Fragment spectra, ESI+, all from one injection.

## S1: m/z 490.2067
(119.088 : 12) / (121.065 : 21) C8H9O+ / (145.027 : 11) C9H5O2+ / (152.105 : 22) / (177.054 : 100) C10H9O3+ / (178.058 : 14) / (335.094 : 13) / (487.210 : 48) / (488.217 : 11) / (490.207 : 70) C25H32NO9+ (precursor).
-> The ion is C25H32NO9+. A better scan would help confirm this. Retention time: 133 s.

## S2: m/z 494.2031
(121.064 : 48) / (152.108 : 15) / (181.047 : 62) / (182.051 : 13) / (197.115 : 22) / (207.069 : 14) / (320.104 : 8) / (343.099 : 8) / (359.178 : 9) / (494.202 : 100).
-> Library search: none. No confident formula. Small ions: 152.108 C9H14NO+. Retention time: 110 s.

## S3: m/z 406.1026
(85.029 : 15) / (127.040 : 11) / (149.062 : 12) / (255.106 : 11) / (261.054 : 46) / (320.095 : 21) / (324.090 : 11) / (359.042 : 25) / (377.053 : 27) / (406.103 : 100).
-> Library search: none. No confident formula. Small ions: 85.029 C4H5O2+. Retention time: 131 s.

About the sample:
Species: Citrus sinensis
Acquired on: maXis 4G
Preparation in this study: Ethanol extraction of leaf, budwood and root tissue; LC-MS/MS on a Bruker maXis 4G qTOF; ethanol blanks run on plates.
Setting: orchard grove
Material: Budwood
Disease rating: 3.5
Strain: Valencia scion
Extract: ethanol
Genotype: rootstock Swingle
Data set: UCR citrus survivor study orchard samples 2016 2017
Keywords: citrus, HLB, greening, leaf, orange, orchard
